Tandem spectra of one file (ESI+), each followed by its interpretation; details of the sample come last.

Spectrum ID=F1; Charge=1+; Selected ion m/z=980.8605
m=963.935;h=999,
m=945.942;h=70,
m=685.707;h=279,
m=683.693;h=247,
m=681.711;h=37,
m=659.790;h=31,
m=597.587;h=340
Tentative composition C63H114NO6+. Some main peaks are unassigned, so the spectrum may be mixed. Retention 28.6 min.

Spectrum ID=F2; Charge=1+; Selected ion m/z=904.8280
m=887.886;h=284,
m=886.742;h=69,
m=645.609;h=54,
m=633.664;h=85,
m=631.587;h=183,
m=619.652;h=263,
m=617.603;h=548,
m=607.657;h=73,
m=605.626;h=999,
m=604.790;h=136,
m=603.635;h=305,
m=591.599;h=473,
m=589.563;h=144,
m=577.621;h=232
Tentative composition C57H110NO6+. Retention 28.9 min.

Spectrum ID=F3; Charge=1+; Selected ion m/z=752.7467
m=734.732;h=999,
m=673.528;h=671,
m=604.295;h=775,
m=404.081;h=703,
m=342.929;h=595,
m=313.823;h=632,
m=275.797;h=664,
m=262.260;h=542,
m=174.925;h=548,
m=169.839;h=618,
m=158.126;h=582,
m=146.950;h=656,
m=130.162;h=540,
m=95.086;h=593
Tentative composition C48H98NO4+. Retention 28.8 min.

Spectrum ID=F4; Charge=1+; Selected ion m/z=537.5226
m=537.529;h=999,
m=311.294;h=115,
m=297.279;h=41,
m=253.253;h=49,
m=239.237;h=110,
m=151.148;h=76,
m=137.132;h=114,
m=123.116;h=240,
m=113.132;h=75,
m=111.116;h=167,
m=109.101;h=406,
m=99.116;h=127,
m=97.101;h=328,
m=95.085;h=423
Tentative composition C35H69O3+. A better scan would help confirm this. Confidence 0.69. Retention 28.8 min.

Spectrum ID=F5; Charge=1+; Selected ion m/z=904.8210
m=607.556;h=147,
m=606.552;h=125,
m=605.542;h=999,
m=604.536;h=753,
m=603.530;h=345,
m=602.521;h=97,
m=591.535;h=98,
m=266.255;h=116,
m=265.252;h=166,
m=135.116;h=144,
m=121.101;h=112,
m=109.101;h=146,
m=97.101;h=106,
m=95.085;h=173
Tentative composition C57H108NO6+. What was isolated is the M+2 isotope of that ion. Retention 28.7 min.

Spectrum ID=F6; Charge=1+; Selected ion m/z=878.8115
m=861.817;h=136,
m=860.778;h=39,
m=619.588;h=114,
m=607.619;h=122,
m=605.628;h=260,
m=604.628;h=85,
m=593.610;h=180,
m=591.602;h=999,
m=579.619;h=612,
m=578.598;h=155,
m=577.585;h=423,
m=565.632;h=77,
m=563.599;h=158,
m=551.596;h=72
Tentative composition C55H108NO6+. A better scan would help confirm this. Retention 28.7 min.

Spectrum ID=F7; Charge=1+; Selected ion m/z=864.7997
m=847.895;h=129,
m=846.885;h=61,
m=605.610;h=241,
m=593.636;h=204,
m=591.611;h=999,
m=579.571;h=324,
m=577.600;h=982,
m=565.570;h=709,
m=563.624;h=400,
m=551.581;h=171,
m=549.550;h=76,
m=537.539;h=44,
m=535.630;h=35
Tentative composition C54H106NO6+. A better scan would help confirm this. Retention 28.8 min.

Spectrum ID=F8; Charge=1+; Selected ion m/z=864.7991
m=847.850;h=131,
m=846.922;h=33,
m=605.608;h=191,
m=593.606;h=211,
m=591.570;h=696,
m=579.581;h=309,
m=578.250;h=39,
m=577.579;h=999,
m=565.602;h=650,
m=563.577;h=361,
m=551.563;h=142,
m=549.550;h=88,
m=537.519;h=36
Tentative composition C54H106NO6+. Confidence 0.80. Retention 28.6 min.

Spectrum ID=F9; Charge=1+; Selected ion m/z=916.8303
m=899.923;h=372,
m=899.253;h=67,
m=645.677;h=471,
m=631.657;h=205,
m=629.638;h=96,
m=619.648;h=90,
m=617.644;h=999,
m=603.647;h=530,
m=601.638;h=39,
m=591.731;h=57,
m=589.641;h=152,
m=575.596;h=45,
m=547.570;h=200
Composition C58H110NO6+; not identified further. Class: Glycerolipids. A better scan would help confirm this. Confidence 0.95. Retention 28.7 min.

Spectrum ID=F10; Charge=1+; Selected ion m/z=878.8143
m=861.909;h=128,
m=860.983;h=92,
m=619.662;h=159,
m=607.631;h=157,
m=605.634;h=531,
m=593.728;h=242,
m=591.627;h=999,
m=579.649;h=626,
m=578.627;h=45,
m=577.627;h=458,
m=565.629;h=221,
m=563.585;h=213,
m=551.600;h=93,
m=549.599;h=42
Assigned ions: 577.627 C40H81O+, 565.629 C39H81O+. Tentative composition C55H108NO6+. Retention 28.9 min.

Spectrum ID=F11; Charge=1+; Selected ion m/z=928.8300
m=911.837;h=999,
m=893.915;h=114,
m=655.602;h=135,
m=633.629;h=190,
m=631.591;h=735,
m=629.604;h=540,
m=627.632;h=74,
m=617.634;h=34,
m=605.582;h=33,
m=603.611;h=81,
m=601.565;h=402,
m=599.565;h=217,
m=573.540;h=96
Tentative composition C59H110NO6+. A better scan would help confirm this. Retention 28.6 min.

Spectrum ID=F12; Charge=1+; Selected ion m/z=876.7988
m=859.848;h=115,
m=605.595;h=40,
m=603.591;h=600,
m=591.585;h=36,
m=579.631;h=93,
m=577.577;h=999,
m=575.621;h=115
Tentative composition C55H106NO6+. A better scan would help confirm this. Confidence 0.78. Retention 28.7 min.

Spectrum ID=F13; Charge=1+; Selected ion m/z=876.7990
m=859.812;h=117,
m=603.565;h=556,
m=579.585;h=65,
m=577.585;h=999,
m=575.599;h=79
Tentative composition C55H106NO6+. Some main peaks are unassigned, so the spectrum may be mixed. Retention 28.6 min.

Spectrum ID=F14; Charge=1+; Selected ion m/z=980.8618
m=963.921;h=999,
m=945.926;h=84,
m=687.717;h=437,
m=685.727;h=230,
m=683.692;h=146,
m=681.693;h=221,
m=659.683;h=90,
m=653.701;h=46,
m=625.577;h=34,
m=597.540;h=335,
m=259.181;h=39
Tentative composition C63H114NO6+. Retention 28.8 min.

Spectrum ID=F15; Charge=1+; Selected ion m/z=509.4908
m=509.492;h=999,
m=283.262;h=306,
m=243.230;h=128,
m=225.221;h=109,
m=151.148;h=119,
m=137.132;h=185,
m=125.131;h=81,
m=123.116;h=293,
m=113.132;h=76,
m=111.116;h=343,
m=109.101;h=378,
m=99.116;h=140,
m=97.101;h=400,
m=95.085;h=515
Peaks explained: 109.101 C8H13+, 97.101 C7H13+, 95.085 C7H11+. Tentative composition C33H65O3+. Confidence 0.66. Retention 28.7 min.

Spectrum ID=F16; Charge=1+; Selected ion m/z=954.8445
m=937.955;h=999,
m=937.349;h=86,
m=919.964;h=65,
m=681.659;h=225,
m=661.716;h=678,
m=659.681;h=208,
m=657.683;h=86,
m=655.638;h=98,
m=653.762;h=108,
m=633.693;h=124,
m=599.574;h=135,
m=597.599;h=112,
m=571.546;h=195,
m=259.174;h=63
Main product ions: 655.638 C45H83O2+, 599.574 C41H75O2+, 571.546 C39H71O2+. Tentative composition C61H112NO6+. Retention 28.9 min.

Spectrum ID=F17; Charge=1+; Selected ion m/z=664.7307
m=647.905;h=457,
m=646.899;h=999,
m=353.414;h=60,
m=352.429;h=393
Reads as inorganic or metal-containing ion. Confidence 0.80. Retention 28.7 min.

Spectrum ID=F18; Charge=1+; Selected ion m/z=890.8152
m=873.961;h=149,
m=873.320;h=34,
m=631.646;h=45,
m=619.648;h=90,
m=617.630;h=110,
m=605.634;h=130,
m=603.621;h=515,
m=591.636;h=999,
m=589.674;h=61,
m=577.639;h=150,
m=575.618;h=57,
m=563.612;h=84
Tentative composition C56H108NO6+. A better scan would help confirm this. Retention 28.6 min.

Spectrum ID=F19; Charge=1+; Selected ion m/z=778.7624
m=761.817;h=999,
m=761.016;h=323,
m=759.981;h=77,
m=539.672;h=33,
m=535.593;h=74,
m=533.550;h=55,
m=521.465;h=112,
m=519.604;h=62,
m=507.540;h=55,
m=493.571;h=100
Tentative composition C50H100NO4+. A better scan would help confirm this. Some main peaks are unassigned, so the spectrum may be mixed. Retention 28.9 min.

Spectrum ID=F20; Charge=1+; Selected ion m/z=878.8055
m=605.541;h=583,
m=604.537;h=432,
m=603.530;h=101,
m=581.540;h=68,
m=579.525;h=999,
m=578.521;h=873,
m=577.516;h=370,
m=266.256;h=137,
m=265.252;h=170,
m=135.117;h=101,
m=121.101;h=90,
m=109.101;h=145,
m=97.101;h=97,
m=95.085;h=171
Tentative composition C55H106NO6+. What was isolated is the M+2 isotope of that ion. Retention 28.6 min.

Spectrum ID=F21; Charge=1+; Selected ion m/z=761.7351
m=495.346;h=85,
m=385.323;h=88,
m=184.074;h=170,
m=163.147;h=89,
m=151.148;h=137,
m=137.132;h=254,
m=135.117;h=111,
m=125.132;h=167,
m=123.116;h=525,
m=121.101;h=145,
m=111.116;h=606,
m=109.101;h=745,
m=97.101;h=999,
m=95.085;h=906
Tentative composition C50H97O4+. Retention 28.7 min.

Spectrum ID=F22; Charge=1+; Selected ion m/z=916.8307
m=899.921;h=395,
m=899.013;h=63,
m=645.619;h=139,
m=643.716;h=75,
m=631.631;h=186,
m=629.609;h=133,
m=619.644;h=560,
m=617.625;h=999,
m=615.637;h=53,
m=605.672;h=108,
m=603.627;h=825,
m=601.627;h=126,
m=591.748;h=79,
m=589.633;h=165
Tentative composition C58H110NO6+. Retention 28.8 min.

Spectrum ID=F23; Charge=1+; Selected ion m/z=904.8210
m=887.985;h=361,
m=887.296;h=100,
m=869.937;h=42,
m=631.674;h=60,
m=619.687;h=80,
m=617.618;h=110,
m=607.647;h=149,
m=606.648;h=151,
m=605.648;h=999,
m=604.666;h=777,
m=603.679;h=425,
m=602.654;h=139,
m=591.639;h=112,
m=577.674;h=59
Tentative composition C57H108NO6+. What was isolated is the M+2 isotope of that ion. Retention 28.7 min.

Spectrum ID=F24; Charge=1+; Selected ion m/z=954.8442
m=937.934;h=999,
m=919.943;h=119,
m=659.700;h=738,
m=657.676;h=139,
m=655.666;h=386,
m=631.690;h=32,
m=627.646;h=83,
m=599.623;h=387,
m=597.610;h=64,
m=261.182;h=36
Tentative composition C61H112NO6+. Retention 28.7 min.

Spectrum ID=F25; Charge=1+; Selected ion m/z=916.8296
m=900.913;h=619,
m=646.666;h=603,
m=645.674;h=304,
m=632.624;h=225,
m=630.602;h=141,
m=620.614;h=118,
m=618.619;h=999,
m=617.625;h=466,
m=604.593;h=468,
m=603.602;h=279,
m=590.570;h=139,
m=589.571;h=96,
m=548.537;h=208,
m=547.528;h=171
Fragments: 630.602 C38H80NO5+, 618.619 C41H80NO2+, 548.537 C36H70NO2+. Tentative composition C58H110NO6+. Retention 28.6 min.

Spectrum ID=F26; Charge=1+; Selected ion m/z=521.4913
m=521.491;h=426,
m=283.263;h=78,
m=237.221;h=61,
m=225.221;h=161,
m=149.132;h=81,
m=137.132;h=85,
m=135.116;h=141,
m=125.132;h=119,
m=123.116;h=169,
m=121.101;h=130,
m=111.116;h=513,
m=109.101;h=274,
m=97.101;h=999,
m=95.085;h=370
Candidate ion formulas, none certain: C34H65O3+ (score 0.89, explains 98%). Under C34H65O3+: fragment formulas: 225.221 C15H29O+, 123.116 C9H15+, 111.116 C8H15+, 109.101 C8H13+, 97.101 C7H13+, 95.085 C7H11+. Retention 28.8 min.

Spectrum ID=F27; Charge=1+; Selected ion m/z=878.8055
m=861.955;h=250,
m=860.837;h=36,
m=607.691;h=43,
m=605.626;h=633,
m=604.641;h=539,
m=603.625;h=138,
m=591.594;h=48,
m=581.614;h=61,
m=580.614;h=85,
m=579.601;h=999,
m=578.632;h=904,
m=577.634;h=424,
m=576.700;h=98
Composition C55H106NO6+; not identified further. What was isolated is the M+2 isotope of that ion. Retention 28.6 min.

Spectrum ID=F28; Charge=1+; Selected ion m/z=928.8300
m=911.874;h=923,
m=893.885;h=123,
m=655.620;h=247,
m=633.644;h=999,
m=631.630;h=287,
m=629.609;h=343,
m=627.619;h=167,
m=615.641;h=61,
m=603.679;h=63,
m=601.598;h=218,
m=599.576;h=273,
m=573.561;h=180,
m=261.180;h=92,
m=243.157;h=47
Fragments: 655.620 C41H83O5+, 603.679 C43H87+, 599.576 C41H75O2+, 573.561 C39H73O2+. Tentative composition C59H110NO6+. Retention 28.8 min.

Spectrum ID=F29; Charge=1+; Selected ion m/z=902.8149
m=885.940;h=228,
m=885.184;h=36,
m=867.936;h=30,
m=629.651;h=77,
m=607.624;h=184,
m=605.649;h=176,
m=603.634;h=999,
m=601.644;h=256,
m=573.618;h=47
Composition C57H108NO6+; not identified further. Retention 28.8 min.

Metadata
Source given for the study: soil microbial community
Mass spectrometer: LTQ Orbitrap Velos Pro
Study design: Arid grassland soil was dried at 45 C for 7 days to simulate summer drought, then wet to 19% water content. The soil lipidome was profiled over the first 180 min after wet-up, compared with the dry soil at 0 min.
Treatment: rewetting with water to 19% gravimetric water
Material: arid grassland soil
Time: 20 min after wet-up
Method: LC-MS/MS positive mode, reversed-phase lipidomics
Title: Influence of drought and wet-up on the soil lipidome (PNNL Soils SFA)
Keywords: soil lipidomics, drought, wet-up
MassIVE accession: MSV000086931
